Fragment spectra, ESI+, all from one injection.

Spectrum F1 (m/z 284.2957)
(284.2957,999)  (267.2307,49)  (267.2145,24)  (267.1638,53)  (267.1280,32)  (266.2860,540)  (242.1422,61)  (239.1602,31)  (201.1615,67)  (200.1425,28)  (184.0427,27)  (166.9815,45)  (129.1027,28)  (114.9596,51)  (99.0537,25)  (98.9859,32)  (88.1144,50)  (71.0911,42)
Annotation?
C18H38NO+; most likely C18H37NO as [M+H]+. No structure assigned. Confidence 0.71. Retention 1.5 min.
Fragment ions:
- 266.2860 C18H36N+
- 284.2957 C18H38NO+ precursor

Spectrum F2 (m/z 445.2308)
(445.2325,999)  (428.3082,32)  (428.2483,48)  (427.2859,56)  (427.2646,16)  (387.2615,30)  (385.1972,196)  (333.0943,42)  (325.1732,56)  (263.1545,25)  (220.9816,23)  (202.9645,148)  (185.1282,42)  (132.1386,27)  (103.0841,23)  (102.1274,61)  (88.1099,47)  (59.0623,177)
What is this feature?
Fragments with one fitting formula: 132.1386 C7H18NO+, 102.1274 C6H16N+. Retention 1.0 min.

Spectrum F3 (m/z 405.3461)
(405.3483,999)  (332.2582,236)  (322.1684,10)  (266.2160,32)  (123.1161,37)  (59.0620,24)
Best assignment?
Ion formula probably C25H45N2O2+. A better scan would help confirm this. Confidence 0.81. Retention 1.5 min.
Fragment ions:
- 123.1161 C9H15+
- 332.2582 C21H34NO2+
- 405.3483 C25H45N2O2+ precursor

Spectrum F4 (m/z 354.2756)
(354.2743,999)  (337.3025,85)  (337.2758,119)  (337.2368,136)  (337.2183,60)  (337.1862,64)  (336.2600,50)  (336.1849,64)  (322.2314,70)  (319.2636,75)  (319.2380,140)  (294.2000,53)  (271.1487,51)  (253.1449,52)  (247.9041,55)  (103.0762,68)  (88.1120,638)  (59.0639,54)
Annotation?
Neutral losses: H2O + NH3 to 319.2380. Fragments with one fitting formula: 103.0762 C5H11O2+, 88.1120 C5H14N+. Formula candidates: C19H36N3O3+, score 0.09. Retention 1.1 min.

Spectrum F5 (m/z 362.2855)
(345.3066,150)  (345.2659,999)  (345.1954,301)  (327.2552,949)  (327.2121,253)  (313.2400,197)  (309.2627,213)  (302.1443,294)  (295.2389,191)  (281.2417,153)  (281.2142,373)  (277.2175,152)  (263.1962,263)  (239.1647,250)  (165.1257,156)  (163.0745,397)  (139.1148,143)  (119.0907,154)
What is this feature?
No confident match or formula. Retention 1.3 min.

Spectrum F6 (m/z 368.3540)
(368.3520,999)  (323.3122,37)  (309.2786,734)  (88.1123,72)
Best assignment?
Neutral losses: C3H9N to 309.2786. Formula candidates: C23H46NO2+, score 0.72. Top candidate: [M+H]+ of C23H45NO2. Under C23H46NO2+: fragments: 309.2786 C20H37O2+, 88.1123 C5H14N+. Retention 1.9 min.

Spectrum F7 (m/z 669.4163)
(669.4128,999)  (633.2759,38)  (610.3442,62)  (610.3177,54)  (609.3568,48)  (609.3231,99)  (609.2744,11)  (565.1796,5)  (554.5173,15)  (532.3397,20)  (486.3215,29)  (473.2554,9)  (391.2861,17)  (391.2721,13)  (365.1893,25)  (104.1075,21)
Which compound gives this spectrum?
Neutral losses: C3H9N to 610.3442. Fragments with one fitting formula: 104.1075 C5H14NO+. Retention 1.9 min.

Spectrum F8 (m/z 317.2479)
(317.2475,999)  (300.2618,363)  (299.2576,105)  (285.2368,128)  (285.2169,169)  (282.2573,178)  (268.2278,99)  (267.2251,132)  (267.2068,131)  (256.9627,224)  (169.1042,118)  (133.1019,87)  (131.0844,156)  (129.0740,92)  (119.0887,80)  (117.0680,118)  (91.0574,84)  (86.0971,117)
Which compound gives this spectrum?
Fragments with one fitting formula: 133.1019 C10H13+, 86.0971 C5H12N+. Retention 1.8 min.

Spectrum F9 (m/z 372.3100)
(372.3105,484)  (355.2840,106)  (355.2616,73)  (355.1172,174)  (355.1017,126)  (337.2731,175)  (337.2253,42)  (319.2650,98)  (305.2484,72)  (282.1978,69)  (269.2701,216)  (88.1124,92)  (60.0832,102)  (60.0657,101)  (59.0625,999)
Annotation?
Ion formula probably C21H42NO4+. Retention 1.0 min.

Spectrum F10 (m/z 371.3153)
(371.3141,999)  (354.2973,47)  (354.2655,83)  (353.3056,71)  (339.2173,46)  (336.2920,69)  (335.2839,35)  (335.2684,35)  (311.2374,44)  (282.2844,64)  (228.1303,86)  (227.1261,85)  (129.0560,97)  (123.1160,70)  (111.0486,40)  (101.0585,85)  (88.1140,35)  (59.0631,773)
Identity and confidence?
Ion formula probably C22H43O4+. This spectrum alone may not be enough to confirm it. Retention 1.5 min.

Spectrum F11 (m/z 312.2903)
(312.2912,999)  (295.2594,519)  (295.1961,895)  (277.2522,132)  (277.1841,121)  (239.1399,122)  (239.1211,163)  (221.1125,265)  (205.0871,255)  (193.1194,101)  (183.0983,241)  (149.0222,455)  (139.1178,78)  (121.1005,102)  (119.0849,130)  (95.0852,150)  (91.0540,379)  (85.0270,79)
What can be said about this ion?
Ion formula probably C19H38NO2+. Retention 1.8 min.

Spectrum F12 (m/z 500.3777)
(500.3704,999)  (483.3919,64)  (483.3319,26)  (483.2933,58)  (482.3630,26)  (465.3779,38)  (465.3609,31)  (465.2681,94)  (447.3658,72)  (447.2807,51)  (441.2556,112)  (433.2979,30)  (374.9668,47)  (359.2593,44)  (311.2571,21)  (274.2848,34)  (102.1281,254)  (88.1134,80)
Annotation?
Fragments with one fitting formula: 102.1281 C6H16N+, 88.1134 C5H14N+. Retention 1.1 min.

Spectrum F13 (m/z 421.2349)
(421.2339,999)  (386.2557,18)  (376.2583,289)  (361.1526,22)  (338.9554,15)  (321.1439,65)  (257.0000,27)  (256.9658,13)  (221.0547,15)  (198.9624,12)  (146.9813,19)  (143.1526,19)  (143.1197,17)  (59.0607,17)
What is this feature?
Ion formula C18H39NaO7P+; adduct and structure open. Another ion of the same compound would help confirm this. Retention 1.2 min.

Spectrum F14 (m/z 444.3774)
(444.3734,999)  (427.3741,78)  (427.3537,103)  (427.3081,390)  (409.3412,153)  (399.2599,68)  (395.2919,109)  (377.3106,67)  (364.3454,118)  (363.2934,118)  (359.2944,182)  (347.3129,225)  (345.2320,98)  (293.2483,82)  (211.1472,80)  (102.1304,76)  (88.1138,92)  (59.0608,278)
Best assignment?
Neutral losses: H2O + NH3 to 409.3412. Fragments with one fitting formula: 59.0608 C2H7N2+. Retention 1.3 min.

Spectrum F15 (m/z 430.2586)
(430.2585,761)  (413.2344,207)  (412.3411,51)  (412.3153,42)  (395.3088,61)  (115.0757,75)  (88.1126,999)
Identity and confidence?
Neutral losses: NH3 to 413.2344. Formula candidates: C25H36NO5+, score 0.65. Under C25H36NO5+: peaks explained: 413.2344 C25H33O5+, 115.0757 C6H11O2+. Retention 1.0 min.

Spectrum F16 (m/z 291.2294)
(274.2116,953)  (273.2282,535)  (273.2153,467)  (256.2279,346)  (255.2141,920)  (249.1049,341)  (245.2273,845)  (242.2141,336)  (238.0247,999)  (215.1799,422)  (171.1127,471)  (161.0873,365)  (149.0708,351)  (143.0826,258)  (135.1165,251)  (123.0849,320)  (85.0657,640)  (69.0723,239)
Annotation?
Fragments with one fitting formula: 135.1165 C10H15+, 85.0657 C5H9O+. Retention 1.3 min.

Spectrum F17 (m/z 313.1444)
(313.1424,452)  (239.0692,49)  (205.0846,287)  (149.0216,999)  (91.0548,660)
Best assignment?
Ion formula probably C19H21O4+. Possibly formed in the source. Retention 1.9 min.

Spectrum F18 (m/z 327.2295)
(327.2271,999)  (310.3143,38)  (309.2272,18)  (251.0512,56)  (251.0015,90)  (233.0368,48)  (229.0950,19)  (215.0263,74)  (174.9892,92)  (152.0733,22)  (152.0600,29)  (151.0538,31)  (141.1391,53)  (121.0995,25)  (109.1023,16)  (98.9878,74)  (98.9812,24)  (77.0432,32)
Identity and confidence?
Ion formula C20H32NaO2+; adduct and structure open. Another ion of the same compound would help confirm this. Retention 1.8 min.

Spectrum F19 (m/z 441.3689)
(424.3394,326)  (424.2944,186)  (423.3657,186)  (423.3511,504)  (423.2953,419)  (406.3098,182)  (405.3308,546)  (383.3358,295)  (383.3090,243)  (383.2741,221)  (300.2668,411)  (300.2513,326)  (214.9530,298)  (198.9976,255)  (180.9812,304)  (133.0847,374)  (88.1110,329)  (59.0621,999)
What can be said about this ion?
Fragments with one fitting formula: 88.1110 C5H14N+. Retention 1.3 min.

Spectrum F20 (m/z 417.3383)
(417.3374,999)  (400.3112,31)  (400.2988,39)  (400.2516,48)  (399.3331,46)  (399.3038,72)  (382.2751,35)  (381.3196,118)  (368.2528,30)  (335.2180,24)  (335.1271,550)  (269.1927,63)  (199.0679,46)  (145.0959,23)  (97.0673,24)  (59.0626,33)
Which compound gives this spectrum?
Ion formula probably C27H45O3+. A better scan would help confirm this. Retention 1.1 min.

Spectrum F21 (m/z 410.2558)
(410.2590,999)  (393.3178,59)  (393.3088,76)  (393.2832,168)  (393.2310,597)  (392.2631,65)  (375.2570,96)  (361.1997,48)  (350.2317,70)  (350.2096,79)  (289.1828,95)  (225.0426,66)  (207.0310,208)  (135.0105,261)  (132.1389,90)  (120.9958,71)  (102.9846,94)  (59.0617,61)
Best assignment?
Neutral losses: NH3 to 393.2310. Fragments with one fitting formula: 132.1389 C7H18NO+. Retention 1.8 min.

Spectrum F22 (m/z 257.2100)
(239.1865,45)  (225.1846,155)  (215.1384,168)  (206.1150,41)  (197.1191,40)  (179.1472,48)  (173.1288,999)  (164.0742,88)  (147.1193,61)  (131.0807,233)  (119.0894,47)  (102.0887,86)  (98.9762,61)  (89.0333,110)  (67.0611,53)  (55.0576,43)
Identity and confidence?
Neutral losses: CH4O to 225.1846. Retention 1.1 min.

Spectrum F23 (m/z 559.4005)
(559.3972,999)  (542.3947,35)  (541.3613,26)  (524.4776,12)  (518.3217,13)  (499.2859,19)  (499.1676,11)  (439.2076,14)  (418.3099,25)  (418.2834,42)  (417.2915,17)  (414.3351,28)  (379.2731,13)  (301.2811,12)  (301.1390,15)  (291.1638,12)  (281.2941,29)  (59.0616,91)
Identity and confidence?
Fragments with one fitting formula: 59.0616 C2H7N2+. Retention 1.5 min.

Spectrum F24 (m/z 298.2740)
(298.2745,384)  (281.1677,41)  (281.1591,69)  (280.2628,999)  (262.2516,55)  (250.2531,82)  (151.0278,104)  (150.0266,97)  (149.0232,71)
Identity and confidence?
C18H36NO2+; most likely C18H35NO2 as [M+H]+. No structure assigned. Confidence 0.95. Retention 1.2 min.
Fragment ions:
- 250.2531 C17H32N+
- 262.2516 C18H32N+
- 280.2628 C18H34NO+
- 298.2745 C18H36NO2+ precursor

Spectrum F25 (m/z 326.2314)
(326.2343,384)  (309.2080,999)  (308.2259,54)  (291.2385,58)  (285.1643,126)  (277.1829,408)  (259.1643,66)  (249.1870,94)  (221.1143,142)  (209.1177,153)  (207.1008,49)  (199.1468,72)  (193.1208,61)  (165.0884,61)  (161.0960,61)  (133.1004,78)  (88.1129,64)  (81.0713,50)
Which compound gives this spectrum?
Ion formula probably C18H32NO4+. This spectrum alone may not be enough to confirm it. Confidence 0.67. Retention 1.1 min.
Fragment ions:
- 133.1004 C10H13+
- 161.0960 C11H13O+
- 193.1208 C12H17O2+
- 199.1468 C15H19+
- 209.1177 C12H17O3+
- 309.2080 C18H29O4+
- 326.2343 C18H32NO4+ precursor

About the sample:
Organism: Mus musculus
This injection: method: QTOF positive mode; genotype: RAGE knockout; material: macrophages
Title: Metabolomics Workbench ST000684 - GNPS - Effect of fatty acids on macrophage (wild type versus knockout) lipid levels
